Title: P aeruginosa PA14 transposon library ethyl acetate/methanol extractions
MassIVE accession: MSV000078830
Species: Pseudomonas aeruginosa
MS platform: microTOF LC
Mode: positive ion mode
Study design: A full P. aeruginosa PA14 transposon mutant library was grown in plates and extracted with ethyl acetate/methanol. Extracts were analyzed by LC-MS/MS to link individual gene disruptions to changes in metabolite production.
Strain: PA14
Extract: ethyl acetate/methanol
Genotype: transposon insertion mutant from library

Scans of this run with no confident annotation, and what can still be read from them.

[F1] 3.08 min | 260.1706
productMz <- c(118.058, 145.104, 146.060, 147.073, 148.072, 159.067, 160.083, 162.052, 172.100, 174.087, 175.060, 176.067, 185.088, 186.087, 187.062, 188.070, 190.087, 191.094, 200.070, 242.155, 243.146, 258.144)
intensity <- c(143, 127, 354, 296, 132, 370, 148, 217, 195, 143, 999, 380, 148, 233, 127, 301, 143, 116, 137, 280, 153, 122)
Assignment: Probably not a sample metabolite as such: calcium adduct ion, CaC15H26N+. This scan alone may not settle the call. Confidence 0.61.

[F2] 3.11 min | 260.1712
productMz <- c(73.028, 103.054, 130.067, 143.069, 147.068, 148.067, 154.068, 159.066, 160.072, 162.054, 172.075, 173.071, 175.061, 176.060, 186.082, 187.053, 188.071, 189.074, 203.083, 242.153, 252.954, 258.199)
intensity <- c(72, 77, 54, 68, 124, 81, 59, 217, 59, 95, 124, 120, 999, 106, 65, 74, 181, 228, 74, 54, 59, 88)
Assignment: Probably not a sample metabolite as such: calcium adduct ion, CaC15H26N+. This scan alone may not settle the call. Confidence 0.67.

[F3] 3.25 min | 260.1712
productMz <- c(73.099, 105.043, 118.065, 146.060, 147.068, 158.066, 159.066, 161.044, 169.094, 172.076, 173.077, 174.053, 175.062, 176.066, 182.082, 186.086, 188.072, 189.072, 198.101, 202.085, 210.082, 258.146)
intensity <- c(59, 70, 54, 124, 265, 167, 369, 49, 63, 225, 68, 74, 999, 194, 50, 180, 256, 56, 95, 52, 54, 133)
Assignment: Probably not a sample metabolite as such: calcium adduct ion, CaC15H26N+. This scan alone may not settle the call. Confidence 0.66.

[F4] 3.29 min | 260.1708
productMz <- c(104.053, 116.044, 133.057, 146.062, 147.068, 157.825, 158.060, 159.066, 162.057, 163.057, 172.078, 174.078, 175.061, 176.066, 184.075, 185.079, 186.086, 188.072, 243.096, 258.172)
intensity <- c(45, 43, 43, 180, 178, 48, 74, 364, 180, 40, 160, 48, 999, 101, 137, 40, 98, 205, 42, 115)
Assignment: Probably not a sample metabolite as such: calcium adduct ion, CaC15H26N+. This scan alone may not settle the call. Confidence 0.67.

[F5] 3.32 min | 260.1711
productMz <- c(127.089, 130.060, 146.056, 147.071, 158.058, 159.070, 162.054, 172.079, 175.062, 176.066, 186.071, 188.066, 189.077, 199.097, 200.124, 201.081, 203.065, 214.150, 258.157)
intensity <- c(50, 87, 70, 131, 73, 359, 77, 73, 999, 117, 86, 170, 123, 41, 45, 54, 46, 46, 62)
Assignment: Probably not a sample metabolite as such: calcium adduct ion, CaC15H26N+. This scan alone may not settle the call. Confidence 0.68.

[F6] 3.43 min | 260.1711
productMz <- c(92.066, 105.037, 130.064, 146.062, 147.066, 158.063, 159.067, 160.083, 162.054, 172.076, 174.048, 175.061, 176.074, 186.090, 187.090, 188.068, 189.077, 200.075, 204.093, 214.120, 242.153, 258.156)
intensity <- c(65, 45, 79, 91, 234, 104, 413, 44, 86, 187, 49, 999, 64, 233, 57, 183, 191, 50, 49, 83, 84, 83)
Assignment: Probably not a sample metabolite as such: calcium adduct ion, CaC15H26N+. Confidence 0.82.

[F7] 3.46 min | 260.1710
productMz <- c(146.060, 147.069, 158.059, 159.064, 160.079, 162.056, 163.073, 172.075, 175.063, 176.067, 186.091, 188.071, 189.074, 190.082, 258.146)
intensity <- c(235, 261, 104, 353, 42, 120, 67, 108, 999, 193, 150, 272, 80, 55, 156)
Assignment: Probably not a sample metabolite as such: calcium adduct ion, CaC15H26N+. Confidence 0.82.

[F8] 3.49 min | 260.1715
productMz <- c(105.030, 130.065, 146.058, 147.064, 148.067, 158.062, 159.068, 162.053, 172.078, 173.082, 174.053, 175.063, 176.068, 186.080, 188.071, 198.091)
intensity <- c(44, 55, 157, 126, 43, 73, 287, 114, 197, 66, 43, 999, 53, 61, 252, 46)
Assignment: Probably not a sample metabolite as such: calcium adduct ion, CaC15H26N+. This scan alone may not settle the call. Confidence 0.68.

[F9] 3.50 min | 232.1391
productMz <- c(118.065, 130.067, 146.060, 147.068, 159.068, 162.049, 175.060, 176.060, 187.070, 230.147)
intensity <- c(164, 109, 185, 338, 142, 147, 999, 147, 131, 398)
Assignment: Probably not a sample metabolite as such: calcium adduct ion, CaC13H22N+. This scan alone may not settle the call. Confidence 0.52.

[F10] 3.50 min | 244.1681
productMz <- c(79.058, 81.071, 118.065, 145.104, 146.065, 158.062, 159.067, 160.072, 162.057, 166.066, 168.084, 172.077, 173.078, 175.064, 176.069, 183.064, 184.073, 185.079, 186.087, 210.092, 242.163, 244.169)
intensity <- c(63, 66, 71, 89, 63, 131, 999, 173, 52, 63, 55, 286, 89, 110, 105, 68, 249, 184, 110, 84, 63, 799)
annotation <- c(NA, "C6H9+ (loss of C10H13NO)", "C8H8N+ (loss of C8H14O)", NA, NA, "C10H8NO+ (loss of C6H14)", NA, NA, NA, NA, NA, "C11H10NO+ (loss of C5H12)", NA, NA, NA, NA, NA, NA, NA, NA, NA, NA)
Assignment: Likely HHQ, CCCCCCCc1cc(=O)c2ccccc2[nH]1 (C16H21NO, [M+H]+). Confidence 0.83.
Chance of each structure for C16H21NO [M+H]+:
0.83 HHQ, CCCCCCCc1cc(=O)c2ccccc2[nH]1
0.17 none of these

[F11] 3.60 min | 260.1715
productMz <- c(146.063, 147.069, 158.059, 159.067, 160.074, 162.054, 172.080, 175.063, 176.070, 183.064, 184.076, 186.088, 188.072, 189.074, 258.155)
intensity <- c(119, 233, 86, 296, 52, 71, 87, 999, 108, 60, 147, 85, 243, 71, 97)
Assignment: Probably not a sample metabolite as such: calcium adduct ion, CaC15H26N+. This scan alone may not settle the call. Confidence 0.60.

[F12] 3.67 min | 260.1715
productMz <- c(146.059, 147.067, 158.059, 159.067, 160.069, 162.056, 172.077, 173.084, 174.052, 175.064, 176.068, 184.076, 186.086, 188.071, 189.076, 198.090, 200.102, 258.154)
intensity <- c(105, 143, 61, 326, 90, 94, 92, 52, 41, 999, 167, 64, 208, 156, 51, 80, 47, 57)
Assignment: Probably not a sample metabolite as such: calcium adduct ion, CaC15H26N+. Confidence 0.82.

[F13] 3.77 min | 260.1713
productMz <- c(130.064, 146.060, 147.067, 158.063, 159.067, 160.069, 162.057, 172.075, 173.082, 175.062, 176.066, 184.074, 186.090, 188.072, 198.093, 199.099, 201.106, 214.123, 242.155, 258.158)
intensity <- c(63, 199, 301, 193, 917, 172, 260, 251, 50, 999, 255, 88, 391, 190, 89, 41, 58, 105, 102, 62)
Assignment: Probably not a sample metabolite as such: calcium adduct ion, CaC15H26N+. Confidence 0.70.

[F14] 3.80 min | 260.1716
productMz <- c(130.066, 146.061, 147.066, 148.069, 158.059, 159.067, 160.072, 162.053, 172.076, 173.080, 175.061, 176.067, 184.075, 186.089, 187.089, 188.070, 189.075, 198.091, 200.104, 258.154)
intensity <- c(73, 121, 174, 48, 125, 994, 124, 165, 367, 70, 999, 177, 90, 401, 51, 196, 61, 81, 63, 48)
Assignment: Probably not a sample metabolite as such: calcium adduct ion, CaC15H26N+. Confidence 0.82.

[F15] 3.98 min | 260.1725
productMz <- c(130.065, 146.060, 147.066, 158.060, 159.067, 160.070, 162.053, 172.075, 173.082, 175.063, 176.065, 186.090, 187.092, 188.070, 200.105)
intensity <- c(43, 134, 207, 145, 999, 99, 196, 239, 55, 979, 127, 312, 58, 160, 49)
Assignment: Probably not a sample metabolite as such: calcium adduct ion, CaC15H26N+. Confidence 0.82.

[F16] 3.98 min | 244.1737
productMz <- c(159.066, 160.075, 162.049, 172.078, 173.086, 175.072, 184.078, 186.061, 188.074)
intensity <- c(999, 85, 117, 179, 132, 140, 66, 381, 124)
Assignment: The ion is C16H22NO+. Much of the strong signal is not assigned to this ion.

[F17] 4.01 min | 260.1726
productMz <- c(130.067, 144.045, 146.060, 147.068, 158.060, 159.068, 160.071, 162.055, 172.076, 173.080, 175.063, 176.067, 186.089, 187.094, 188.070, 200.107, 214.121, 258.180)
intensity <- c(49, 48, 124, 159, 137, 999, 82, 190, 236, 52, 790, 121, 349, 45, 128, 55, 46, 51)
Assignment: Probably not a sample metabolite as such: calcium adduct ion, CaC15H26N+. Confidence 0.70.

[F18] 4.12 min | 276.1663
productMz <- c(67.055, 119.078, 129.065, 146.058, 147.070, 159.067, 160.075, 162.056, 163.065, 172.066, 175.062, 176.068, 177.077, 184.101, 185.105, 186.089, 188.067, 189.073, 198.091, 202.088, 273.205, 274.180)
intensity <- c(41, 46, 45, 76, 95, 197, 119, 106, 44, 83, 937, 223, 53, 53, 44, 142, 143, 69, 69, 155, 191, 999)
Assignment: Probably not a sample metabolite as such: calcium adduct ion, CaC15H26NO+. This scan alone may not settle the call. Confidence 0.68.

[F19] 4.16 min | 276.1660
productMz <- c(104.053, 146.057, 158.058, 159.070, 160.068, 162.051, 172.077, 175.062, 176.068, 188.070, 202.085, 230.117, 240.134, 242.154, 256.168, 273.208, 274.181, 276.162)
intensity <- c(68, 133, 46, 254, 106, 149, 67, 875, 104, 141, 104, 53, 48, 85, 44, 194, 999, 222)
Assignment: Probably not a sample metabolite as such: calcium adduct ion, CaC15H26NO+. This scan alone may not settle the call. Confidence 0.67.

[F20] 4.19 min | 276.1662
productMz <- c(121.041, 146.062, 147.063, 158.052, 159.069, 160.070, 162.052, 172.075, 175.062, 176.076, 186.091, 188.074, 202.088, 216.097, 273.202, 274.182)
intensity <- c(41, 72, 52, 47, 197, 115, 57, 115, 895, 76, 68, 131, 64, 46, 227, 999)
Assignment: Probably not a sample metabolite as such: calcium adduct ion, CaC15H26NO+. This scan alone may not settle the call. Confidence 0.64.

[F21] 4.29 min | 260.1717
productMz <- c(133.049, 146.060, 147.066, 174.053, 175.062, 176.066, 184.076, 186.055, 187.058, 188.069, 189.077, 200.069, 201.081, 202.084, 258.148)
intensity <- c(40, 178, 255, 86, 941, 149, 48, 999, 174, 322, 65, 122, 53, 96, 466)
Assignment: Probably not a sample metabolite as such: calcium adduct ion, CaC15H26N+. This scan alone may not settle the call. Confidence 0.71.

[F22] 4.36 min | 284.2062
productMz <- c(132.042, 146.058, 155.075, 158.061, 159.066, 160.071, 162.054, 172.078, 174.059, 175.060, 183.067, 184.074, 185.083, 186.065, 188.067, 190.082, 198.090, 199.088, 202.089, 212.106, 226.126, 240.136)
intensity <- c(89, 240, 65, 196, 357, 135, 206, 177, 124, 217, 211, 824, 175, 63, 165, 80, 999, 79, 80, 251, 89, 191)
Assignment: Probably not a sample metabolite as such: calcium adduct ion, CaC15H32O2+. This scan alone may not settle the call. Confidence 0.58.
